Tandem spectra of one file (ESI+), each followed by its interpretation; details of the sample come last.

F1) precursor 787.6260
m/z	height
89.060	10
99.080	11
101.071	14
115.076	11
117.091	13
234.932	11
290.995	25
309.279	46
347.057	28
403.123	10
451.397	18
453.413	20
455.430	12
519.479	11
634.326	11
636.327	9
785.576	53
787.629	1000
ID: By mass alone: 115.076 C6H11O2+, 101.071 C4H9N2O+, 89.060 C4H9O2+. Possible markers: 89.060 (polyethylene glycol unit). Formula: undetermined. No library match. Eluted at 39.5 min.

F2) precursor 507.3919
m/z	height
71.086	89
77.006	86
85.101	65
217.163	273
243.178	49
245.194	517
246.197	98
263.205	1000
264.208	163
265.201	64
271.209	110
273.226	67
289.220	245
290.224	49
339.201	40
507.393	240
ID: By mass alone: 85.101 C6H13+, 71.086 C5H11+. Formula: undetermined. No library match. Eluted at 39.8 min.

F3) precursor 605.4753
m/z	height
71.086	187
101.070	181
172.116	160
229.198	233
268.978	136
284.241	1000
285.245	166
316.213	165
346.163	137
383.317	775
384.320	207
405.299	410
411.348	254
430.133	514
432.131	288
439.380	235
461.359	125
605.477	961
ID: Ion formula C35H66NaO6+; adduct and structure open. Eluted at 39.6 min.

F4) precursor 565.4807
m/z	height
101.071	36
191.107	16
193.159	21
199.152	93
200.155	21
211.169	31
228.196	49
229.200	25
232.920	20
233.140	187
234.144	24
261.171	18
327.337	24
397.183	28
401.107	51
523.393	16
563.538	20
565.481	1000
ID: By mass alone: 101.071 C4H9N2O+. Formula: undetermined. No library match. Eluted at 39.3 min.

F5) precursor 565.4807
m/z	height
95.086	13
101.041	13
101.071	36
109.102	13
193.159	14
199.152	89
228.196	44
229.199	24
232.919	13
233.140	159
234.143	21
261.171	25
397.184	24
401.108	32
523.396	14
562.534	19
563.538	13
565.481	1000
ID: By mass alone: 109.102 C8H13+, 101.071 C4H9N2O+, 95.086 C7H11+. Formula: undetermined. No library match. Eluted at 39.3 min.

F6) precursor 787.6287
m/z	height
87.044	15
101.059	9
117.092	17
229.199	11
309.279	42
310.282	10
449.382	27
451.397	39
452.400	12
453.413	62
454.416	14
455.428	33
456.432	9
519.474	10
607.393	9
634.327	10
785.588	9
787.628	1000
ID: By mass alone: 117.092 C6H13O2+, 87.044 C4H7O2+. Formula: undetermined. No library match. Eluted at 39.4 min.

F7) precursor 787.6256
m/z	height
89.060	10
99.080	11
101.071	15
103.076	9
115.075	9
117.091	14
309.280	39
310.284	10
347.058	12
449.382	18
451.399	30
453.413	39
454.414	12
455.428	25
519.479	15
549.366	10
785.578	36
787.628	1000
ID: By mass alone: 103.076 C5H11O2+, 101.071 C4H9N2O+, 89.060 C4H9O2+. Possible markers: 89.060 (polyethylene glycol unit). Formula: undetermined. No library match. Eluted at 39.4 min.

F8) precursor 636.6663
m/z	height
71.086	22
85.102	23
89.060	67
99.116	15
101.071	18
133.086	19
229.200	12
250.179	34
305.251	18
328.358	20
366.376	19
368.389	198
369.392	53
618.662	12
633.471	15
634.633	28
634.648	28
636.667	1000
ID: Candidate ion formulas, none certain: C42H86NO2+ (score 0.56, explains 44%). Under C42H86NO2+: fragments: 368.389 C24H50NO+, 366.376 C24H48NO+, 328.358 C21H46NO+, 99.116 C7H15+, 85.102 C6H13+, 71.086 C5H11+. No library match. Eluted at 39.3 min.

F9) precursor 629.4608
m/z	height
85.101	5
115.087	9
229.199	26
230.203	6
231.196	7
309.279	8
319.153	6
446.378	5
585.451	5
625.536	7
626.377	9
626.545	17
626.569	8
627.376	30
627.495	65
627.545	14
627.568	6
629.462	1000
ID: By mass alone: 115.087 C5H11N2O+, 85.101 C6H13+. Formula: undetermined. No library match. Eluted at 39.5 min.

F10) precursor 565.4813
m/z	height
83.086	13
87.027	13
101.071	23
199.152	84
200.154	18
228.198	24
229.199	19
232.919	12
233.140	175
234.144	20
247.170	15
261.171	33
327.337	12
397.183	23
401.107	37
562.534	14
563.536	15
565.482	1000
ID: By mass alone: 101.071 C4H9N2O+, 83.086 C6H11+. Formula: undetermined. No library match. Eluted at 39.3 min.

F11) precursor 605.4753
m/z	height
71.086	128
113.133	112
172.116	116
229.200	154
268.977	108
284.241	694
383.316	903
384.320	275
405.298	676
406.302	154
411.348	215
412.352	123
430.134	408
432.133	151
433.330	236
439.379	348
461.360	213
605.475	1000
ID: Likely formula C35H66O6 ([M+Na]+, ion C35H66NaO6+). Likely class: Glycerolipids. Eluted at 39.7 min.
Assigned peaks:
605.475 C35H66NaO6+ (precursor)
461.360 C27H50NaO4+
439.379 C27H51O4+
433.330 C25H46NaO4+
411.348 C25H47O4+
405.298 C23H42NaO4+
383.316 C23H43O4+
113.133 C8H17+
71.086 C5H11+

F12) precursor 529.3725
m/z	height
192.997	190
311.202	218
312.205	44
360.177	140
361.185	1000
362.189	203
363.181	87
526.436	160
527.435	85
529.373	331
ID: Likely formula C28H58O3S2 ([M+Na]+, ion C28H58NaO3S2+). Eluted at 39.5 min.
Assigned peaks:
529.373 C28H58NaO3S2+ (precursor)
361.185 C16H34NaO3S2+
311.202 C16H32NaO2S+
Ranked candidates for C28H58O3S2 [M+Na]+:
CCCCCCCCCCCCS(=O)CCOCCS(=O)CCCCCCCCCCCC (in silico) (0.21)
not listed (0.79)

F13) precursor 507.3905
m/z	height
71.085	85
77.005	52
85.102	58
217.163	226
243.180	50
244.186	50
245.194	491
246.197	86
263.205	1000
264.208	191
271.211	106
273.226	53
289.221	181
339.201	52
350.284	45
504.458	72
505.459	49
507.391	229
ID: By mass alone: 85.102 C6H13+, 71.085 C5H11+. Formula: undetermined. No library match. Eluted at 39.7 min.

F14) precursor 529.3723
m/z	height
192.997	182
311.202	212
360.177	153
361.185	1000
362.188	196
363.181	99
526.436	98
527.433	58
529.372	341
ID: Likely formula C28H58O3S2 ([M+Na]+, ion C28H58NaO3S2+). Eluted at 39.6 min.
Assigned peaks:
529.372 C28H58NaO3S2+ (precursor)
361.185 C16H34NaO3S2+
311.202 C16H32NaO2S+
192.997 C4H10NaO3S2+
Ranked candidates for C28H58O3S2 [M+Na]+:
CCCCCCCCCCCCS(=O)CCOCCS(=O)CCCCCCCCCCCC (in silico) (0.21)
not listed (0.79)

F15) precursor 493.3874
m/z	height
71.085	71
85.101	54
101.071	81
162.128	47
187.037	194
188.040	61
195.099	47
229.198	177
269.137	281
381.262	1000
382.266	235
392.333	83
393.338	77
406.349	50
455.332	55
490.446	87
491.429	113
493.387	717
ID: By mass alone: 101.071 C4H9N2O+, 85.101 C6H13+, 71.085 C5H11+. Formula: undetermined. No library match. Eluted at 39.4 min.

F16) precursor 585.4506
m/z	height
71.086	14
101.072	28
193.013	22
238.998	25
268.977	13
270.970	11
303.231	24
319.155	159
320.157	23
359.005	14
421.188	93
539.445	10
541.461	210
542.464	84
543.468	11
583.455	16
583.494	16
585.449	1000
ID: Precursor loses CO2 to 541.461. By mass alone: 71.086 C5H11+. Formula: undetermined. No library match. Eluted at 39.0 min.

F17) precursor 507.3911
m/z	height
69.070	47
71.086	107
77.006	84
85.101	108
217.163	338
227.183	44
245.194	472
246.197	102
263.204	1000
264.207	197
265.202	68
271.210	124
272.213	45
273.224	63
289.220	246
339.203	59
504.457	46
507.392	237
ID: By mass alone: 85.101 C6H13+, 71.086 C5H11+. Formula: undetermined. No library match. Eluted at 39.8 min.

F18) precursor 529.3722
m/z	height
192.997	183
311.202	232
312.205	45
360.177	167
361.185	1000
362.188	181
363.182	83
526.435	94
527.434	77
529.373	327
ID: Likely formula C28H58O3S2 ([M+Na]+, ion C28H58NaO3S2+). Eluted at 39.6 min.
Assigned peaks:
529.373 C28H58NaO3S2+ (precursor)
361.185 C16H34NaO3S2+
311.202 C16H32NaO2S+
Ranked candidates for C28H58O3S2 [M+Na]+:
CCCCCCCCCCCCS(=O)CCOCCS(=O)CCCCCCCCCCCC (in silico) (0.21)
not listed (0.79)

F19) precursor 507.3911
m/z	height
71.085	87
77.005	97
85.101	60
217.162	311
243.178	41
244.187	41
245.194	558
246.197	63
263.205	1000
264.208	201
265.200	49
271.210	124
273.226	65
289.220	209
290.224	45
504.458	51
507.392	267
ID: By mass alone: 85.101 C6H13+, 71.085 C5H11+. Formula: undetermined. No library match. Eluted at 39.8 min.

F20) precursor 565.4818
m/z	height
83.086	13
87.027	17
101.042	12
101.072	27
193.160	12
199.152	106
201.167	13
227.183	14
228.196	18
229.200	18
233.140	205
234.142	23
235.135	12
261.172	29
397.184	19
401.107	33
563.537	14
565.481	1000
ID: By mass alone: 101.072 C4H9N2O+, 83.086 C6H11+. Formula: undetermined. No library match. Eluted at 39.3 min.

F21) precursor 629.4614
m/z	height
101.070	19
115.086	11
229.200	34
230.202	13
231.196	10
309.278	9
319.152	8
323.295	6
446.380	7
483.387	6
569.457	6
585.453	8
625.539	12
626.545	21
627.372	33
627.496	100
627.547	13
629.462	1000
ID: By mass alone: 115.086 C5H11N2O+. Formula: undetermined. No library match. Eluted at 39.5 min.

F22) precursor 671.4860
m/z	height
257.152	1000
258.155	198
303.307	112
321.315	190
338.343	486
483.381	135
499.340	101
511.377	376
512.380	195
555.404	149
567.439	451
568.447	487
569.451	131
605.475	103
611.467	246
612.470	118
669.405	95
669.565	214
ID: Precursor loses C2H4O2 to 611.467. Formula: undetermined. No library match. Eluted at 39.4 min.

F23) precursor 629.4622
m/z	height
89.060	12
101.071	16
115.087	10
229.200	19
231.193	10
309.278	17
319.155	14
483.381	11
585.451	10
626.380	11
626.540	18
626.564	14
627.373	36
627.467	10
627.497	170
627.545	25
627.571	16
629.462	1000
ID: By mass alone: 115.087 C5H11N2O+, 101.071 C4H9N2O+, 89.060 C4H9O2+. Formula: undetermined. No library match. Eluted at 39.5 min.

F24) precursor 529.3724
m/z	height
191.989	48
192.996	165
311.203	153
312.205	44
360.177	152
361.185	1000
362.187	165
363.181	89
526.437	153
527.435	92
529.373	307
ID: Likely formula C28H58O3S2 ([M+Na]+, ion C28H58NaO3S2+). Eluted at 39.5 min.
Assigned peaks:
529.373 C28H58NaO3S2+ (precursor)
361.185 C16H34NaO3S2+
311.203 C16H32NaO2S+
Ranked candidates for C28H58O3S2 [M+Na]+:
CCCCCCCCCCCCS(=O)CCOCCS(=O)CCCCCCCCCCCC (in silico) (0.21)
not listed (0.79)

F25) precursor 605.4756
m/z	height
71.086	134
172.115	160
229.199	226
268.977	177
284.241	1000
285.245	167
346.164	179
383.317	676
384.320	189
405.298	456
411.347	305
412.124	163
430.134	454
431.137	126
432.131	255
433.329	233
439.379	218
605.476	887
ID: Ion formula C35H66NaO6+; adduct and structure open. Eluted at 39.6 min.

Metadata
Mass spectrometer: maXis
Preparation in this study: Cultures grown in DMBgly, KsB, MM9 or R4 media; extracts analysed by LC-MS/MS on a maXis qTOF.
Medium: KsB
Run type: medium control
Project: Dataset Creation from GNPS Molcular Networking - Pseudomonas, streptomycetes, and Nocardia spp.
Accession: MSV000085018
